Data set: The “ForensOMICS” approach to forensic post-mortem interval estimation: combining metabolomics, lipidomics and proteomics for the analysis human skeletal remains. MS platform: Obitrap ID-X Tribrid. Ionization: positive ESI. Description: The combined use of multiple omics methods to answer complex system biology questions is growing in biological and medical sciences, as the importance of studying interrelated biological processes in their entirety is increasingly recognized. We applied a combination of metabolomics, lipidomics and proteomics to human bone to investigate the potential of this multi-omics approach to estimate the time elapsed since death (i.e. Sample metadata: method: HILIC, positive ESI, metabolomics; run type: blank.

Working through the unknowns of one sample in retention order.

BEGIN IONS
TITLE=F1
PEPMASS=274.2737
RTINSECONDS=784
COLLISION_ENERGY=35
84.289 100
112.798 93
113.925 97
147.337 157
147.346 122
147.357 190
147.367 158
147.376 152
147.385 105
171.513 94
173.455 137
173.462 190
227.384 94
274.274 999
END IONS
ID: Ion formula probably C16H36NO2+. This scan alone may not settle the call. Some main peaks are unassigned, so the spectrum may be mixed.

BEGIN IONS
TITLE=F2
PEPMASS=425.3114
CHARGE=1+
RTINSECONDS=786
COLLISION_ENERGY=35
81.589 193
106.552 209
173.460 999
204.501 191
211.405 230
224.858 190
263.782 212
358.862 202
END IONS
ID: Ion formula probably C21H45O8+. This scan alone may not settle the call. Some main peaks are unassigned, so the spectrum may be mixed.

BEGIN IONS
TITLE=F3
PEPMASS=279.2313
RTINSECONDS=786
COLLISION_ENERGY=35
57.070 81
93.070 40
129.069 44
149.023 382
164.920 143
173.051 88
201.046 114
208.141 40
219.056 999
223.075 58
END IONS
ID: Ion formula probably C18H31O2+. This ion alone may not settle the call. Some main peaks are unassigned, so the spectrum may be mixed. The spectrum may be mixed.
